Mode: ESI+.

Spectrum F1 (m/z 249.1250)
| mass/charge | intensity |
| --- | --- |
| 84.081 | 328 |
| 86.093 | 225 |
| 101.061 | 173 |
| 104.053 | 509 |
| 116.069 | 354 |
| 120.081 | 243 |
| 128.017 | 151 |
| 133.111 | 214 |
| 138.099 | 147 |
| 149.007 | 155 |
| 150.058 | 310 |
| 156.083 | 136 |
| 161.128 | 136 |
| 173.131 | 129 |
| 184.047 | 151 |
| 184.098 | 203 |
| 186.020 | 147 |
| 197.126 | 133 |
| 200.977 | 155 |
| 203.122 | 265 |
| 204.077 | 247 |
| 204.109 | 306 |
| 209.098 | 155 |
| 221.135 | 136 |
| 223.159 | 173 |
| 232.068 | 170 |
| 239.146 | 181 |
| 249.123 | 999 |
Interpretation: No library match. No confident formula. Fragments with one fitting formula: 120.081 C8H10N+, 84.081 C5H10N+. Often a marker: 120.081 (phenylalanine immonium), 84.081 (lysine or pipecolate immonium); isomers are possible. tR 96 s.

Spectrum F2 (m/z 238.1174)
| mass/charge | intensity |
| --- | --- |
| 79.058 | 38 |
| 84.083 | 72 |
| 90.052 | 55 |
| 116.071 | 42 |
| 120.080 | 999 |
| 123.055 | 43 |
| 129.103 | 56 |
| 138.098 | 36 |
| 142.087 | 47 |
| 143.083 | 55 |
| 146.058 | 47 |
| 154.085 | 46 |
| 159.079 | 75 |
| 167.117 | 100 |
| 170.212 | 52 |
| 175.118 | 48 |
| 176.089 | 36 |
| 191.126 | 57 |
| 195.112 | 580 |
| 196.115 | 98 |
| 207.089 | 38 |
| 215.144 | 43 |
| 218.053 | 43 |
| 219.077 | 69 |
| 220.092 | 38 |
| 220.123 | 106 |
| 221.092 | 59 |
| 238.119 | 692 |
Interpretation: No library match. Tentative formulas, best first: C11H16N3O3+ 0.91. If right, neutral C11H15N3O3, [M+H]+. Mass differences fit HNCO to 195.112. Fragments with one fitting formula: 129.103 C6H13N2O+, 120.080 C8H10N+. Often a marker: 120.080 (phenylalanine immonium); isomers are possible. tR 97 s.

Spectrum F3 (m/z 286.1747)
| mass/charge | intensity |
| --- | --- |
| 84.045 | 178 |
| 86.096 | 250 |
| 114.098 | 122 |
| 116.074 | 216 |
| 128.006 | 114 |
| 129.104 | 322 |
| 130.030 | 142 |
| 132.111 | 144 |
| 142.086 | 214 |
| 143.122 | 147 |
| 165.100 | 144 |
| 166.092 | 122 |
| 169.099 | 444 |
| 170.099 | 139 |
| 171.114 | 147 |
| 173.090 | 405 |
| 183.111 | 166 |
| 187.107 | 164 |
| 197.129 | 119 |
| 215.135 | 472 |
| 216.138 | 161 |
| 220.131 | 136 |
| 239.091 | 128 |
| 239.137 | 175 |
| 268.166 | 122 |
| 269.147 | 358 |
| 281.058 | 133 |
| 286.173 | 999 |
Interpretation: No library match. No confident formula. Fragments with one fitting formula: 142.086 C7H12NO2+, 86.096 C5H12N+, 84.045 C4H6NO+. Often a marker: 86.096 (leucine or isoleucine immonium), 84.045 (glutamate or glutamine fragment); isomers are possible. tR 97 s.

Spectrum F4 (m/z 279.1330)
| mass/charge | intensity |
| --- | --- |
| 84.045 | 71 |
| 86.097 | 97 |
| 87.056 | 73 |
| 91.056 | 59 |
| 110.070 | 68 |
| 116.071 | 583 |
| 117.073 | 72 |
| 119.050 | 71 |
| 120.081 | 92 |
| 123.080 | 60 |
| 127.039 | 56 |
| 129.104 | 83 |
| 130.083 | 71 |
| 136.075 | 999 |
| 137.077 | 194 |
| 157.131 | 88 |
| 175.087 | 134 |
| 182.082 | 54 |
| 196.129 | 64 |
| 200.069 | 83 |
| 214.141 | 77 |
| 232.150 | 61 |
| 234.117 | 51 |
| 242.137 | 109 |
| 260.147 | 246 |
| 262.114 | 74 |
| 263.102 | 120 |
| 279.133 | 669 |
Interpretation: Tentatively tyrosyl-proline, NC(Cc1ccc(O)cc1)C(=O)N1CCCC1C(=O)O or a related isomer (C14H18N2O4, [M+H]+). Likely class: Carboxylic acids and derivatives. Estimated probability 0.62. tR 100 s.
Possible structures for C14H18N2O4 [M+H]+ (probability): tyrosyl-proline, NC(Cc1ccc(O)cc1)C(=O)N1CCCC1C(=O)O, p=0.36 | none of these, p=0.64

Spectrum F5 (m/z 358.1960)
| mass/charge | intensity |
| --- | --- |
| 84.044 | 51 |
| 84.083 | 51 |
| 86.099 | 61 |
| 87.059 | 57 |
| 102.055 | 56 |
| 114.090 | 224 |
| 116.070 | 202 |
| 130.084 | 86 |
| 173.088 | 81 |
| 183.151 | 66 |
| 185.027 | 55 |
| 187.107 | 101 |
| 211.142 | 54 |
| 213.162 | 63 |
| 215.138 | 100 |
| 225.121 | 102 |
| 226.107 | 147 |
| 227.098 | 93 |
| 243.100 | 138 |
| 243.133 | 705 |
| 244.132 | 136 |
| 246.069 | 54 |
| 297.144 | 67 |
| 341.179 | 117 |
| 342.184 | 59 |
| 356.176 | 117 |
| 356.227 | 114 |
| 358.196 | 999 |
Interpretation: C16H28N3O6+; most likely C16H27N3O6 as [M+H]+. No structure assigned. This scan alone may not settle the call. Estimated probability 0.82. tR 100 s.
Possible structures for C16H27N3O6 [M+H]+ (probability): NCCCCCC(=O)NC(CCC(=O)O)C(=O)N1CCCC1C(=O)O (in silico), p=0.13 | none of these, p=0.87

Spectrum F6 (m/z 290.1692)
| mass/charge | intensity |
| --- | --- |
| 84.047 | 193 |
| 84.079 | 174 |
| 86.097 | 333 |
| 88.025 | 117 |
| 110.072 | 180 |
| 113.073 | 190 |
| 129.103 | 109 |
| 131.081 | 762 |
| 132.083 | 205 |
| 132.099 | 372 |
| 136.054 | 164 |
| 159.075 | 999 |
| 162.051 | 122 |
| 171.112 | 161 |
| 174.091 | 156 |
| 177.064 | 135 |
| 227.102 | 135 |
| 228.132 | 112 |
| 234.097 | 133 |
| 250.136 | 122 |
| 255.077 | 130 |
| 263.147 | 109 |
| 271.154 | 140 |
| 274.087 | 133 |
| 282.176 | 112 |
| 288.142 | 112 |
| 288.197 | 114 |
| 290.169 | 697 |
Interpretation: Ion formula C12H24N3O5+; adduct and structure open. This scan alone may not settle the call. tR 100 s.

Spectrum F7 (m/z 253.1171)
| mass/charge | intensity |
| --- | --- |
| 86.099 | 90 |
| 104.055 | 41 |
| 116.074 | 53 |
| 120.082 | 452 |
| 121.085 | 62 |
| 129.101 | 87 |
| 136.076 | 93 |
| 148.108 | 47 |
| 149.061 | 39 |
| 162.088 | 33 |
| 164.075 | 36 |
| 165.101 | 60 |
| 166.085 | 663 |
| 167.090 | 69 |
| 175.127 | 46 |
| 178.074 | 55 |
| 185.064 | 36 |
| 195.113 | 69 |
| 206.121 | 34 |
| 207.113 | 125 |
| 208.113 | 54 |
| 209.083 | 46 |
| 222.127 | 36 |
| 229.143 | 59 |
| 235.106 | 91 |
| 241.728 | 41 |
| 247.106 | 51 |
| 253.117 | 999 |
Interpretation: Tentatively Ser-phe, NC(CO)C(=O)NC(Cc1ccccc1)C(=O)O or a related isomer (C12H16N2O4, [M+H]+). Likely class: Carboxylic acids and derivatives. Estimated probability 0.51. tR 101 s.
Possible structures for C12H16N2O4 [M+H]+ (probability): Ser-phe, NC(CO)C(=O)NC(Cc1ccccc1)C(=O)O, p=0.21 | none of these, p=0.79

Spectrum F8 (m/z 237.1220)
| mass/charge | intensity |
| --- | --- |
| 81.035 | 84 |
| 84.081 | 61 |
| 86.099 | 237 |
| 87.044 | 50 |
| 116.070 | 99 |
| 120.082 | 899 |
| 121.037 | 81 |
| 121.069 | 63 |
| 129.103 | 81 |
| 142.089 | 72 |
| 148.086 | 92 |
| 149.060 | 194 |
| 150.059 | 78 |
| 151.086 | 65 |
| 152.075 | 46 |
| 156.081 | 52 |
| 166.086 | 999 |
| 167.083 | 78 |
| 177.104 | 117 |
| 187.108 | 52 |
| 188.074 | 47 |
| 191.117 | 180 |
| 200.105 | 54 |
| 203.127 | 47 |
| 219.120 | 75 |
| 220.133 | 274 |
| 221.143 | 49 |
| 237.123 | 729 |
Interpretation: Ion formula C12H17N2O3+; adduct and structure open. This scan alone may not settle the call. tR 104 s.

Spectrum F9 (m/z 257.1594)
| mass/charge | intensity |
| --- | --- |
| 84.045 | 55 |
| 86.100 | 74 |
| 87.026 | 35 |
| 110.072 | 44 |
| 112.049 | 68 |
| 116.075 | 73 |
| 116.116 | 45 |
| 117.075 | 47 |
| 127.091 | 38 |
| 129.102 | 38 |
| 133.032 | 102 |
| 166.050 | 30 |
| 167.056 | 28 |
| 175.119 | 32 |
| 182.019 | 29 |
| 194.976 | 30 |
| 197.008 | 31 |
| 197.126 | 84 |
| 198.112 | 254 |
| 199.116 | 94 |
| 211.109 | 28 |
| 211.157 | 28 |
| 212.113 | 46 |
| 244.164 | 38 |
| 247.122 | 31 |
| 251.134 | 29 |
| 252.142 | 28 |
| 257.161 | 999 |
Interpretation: Ion formula probably C11H21N4O3+. This scan alone may not settle the call. tR 104 s.

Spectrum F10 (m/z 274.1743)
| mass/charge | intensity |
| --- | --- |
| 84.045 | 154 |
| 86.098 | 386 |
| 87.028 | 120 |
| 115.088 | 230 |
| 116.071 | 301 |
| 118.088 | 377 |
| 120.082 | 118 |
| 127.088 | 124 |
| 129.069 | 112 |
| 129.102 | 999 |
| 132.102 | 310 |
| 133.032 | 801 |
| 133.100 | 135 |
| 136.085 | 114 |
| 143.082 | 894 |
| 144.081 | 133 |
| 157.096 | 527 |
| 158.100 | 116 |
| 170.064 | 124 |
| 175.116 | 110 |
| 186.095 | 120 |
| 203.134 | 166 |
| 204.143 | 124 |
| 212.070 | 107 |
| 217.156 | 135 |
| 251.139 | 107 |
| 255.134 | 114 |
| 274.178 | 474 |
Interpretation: C12H24N3O4+; most likely C12H23N3O4 as [M+H]+. No structure assigned. This scan alone may not settle the call. Estimated probability 0.87. tR 106 s.
Possible structures for C12H23N3O4 [M+H]+ (probability): Ala-Ala-Leu, CC(C)CC(NC(=O)C(C)NC(=O)C(C)N)C(=O)O, p=0.31 | Ala-Ala-Ile, CCC(C)C(NC(=O)C(C)NC(=O)C(C)N)C(=O)O, p=0.06 | none of these, p=0.63

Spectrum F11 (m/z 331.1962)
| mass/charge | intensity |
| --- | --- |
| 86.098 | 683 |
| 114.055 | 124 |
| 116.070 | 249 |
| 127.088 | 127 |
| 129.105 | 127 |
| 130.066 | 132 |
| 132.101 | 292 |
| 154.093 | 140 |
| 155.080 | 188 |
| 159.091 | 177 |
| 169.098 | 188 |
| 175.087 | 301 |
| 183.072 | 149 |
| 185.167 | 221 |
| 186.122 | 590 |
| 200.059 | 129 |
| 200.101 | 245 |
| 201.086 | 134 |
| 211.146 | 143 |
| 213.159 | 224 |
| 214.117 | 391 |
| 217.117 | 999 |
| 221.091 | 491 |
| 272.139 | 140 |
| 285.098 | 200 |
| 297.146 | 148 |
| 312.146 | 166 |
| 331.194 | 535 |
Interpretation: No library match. No confident formula. Fragments with one fitting formula: 159.091 C10H11N2+, 130.066 C9H8N+, 116.070 C5H10NO2+, 114.055 C5H8NO2+. Often a marker: 159.091 (tryptophan immonium); isomers are possible. tR 107 s.

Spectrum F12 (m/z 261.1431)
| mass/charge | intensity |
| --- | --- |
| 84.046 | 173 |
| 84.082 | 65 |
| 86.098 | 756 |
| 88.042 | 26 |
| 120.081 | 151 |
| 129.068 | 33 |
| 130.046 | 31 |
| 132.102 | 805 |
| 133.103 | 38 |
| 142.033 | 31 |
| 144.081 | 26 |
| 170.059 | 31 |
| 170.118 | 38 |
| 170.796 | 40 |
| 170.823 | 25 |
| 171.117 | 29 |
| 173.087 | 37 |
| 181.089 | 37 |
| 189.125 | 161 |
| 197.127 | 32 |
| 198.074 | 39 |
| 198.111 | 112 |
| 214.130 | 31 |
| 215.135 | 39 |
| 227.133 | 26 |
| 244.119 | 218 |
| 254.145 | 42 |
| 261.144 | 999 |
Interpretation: Tentatively gamma-Glutamylleucine, CC(C)CC(NC(=O)CCC(N)C(=O)O)C(=O)O or a related isomer (C11H20N2O5, [M+H]+). Likely class: Carboxylic acids and derivatives. This scan alone may not settle the call. Estimated probability 0.54. tR 109 s.
Possible structures for C11H20N2O5 [M+H]+ (probability): gamma-Glutamylleucine, CC(C)CC(NC(=O)CCC(N)C(=O)O)C(=O)O, p=0.17 | gamma-Glu-Ile, CCC(C)C(NC(=O)CCC(N)C(=O)O)C(=O)O, p=0.16 | 2-[[(4S)-4-amino-4-carboxybutanoyl]amino]hexanoic acid, CCCCC(NC(=O)CCC(N)C(=O)O)C(=O)O, p=0.03 | none of these, p=0.64

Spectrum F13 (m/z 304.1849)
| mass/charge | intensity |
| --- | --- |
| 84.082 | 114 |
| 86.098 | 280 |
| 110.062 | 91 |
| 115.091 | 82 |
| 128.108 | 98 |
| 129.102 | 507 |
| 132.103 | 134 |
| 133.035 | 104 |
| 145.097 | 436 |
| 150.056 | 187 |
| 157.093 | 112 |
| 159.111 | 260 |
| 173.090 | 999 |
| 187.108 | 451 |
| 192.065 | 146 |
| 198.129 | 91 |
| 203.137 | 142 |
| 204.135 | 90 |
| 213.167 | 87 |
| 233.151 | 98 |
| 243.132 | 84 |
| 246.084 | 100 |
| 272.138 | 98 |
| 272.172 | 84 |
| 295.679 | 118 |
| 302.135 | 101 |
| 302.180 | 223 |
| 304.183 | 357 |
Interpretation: Ion formula probably C13H26N3O5+. This scan alone may not settle the call. tR 109 s.

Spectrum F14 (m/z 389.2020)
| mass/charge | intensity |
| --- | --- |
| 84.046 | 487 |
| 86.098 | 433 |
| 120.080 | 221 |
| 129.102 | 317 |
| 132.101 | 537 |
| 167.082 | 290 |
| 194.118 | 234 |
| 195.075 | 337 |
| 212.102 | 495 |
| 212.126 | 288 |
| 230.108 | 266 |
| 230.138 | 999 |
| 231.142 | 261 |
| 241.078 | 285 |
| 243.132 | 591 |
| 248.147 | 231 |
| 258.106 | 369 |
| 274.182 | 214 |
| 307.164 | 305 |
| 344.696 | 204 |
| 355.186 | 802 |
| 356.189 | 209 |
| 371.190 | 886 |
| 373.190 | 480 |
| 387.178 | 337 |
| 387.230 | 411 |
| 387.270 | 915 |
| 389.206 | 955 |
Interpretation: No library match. No confident formula. Mass differences fit H2O to 371.190. Fragments with one fitting formula: 129.102 C6H13N2O+, 120.080 C8H10N+. Often a marker: 120.080 (phenylalanine immonium); isomers are possible. tR 109 s.

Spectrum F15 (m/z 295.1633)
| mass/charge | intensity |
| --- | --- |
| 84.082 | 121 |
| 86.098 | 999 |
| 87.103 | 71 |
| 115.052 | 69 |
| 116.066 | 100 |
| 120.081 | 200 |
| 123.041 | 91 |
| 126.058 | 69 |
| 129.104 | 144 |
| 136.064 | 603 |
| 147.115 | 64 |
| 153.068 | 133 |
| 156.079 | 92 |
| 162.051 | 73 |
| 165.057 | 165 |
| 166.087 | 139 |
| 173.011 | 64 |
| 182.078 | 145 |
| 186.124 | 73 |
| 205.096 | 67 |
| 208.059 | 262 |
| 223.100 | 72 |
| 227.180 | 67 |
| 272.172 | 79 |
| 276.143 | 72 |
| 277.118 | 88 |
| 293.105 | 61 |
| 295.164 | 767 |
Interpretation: Ion formula C15H23N2O4+; adduct and structure open. This scan alone may not settle the call. tR 112 s.

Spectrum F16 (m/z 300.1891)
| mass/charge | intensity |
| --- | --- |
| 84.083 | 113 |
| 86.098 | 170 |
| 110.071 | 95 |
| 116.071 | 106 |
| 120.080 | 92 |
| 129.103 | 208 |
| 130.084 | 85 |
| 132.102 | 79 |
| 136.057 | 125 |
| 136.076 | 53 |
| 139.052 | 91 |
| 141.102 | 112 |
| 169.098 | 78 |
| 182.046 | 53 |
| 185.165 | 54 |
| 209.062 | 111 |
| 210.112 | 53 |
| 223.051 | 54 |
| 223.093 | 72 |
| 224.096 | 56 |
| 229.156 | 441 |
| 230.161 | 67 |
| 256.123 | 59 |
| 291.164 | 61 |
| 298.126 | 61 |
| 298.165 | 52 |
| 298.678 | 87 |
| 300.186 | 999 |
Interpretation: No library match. No confident formula. Fragments with one fitting formula: 132.102 C6H14NO2+, 116.071 C5H10NO2+. tR 113 s.

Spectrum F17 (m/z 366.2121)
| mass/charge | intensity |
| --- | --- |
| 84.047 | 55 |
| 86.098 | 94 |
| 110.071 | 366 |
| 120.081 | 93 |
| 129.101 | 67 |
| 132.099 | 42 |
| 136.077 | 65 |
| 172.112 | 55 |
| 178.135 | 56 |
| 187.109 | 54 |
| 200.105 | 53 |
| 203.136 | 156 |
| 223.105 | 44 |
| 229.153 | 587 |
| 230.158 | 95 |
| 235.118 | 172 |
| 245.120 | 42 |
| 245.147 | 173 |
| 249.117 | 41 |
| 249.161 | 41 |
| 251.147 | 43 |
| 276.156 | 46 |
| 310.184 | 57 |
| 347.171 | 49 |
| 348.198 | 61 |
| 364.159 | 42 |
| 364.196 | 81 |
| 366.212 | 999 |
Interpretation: Ion formula probably C17H28N5O4+. Estimated probability 0.59. tR 113 s.
Possible structures for C17H27N5O4 [M+H]+ (probability): CC(C)CC(NC(=O)C1CCCN1C(=O)C(N)Cc1cnc[nH]1)C(=O)O, p=0.15 | CCC(C)C(NC(=O)C1CCCN1C(=O)C(N)Cc1cnc[nH]1)C(=O)O, p=0.09 | COC(=O)C(NC(=O)C1CCCN1C(=O)C(N)Cc1cnc[nH]1)C(C)C (in silico), p=0.05 | none of these, p=0.71

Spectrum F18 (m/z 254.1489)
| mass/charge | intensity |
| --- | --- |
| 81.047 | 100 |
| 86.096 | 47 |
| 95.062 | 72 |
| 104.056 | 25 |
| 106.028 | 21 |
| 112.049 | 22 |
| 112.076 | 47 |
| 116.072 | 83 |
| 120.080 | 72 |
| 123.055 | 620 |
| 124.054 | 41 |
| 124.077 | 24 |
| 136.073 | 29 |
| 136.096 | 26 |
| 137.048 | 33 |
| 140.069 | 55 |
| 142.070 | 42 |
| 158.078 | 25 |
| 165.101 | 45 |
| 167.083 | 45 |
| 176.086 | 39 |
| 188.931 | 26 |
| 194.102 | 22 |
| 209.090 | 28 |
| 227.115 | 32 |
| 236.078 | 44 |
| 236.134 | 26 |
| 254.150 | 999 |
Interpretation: C12H20N3O3+; most likely C12H19N3O3 as [M+H]+. No structure assigned. Likely class: Carboxylic acids and derivatives. This scan alone may not settle the call. Estimated probability 0.81. tR 114 s.

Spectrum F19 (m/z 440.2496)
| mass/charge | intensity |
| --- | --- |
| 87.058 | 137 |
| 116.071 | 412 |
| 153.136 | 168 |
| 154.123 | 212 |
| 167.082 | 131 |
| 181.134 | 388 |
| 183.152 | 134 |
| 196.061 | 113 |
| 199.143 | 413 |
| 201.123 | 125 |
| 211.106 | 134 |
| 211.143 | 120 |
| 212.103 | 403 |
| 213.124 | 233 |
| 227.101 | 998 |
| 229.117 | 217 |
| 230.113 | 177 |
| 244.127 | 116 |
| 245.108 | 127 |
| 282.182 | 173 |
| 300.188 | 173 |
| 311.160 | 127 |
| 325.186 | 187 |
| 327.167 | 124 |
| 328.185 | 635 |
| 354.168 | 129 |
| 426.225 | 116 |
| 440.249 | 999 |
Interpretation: C20H34N5O6+; most likely C20H33N5O6 as [M+H]+. No structure assigned. Estimated probability 0.84. tR 115 s.

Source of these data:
Organism or sample type: Mus musculus
Acquired on: maXis
Preparation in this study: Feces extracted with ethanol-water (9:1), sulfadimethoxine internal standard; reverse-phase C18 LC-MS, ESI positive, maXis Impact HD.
Sample metadata: treatment: high-fat diet; method: reverse phase C18, ESI positive, maXis Impact HD; antibiotics: none; extract: ethanol-water (9:1); material: feces; strain: FVB; time: 5 months; health: NASH driven HCC, TGFbrko
Title: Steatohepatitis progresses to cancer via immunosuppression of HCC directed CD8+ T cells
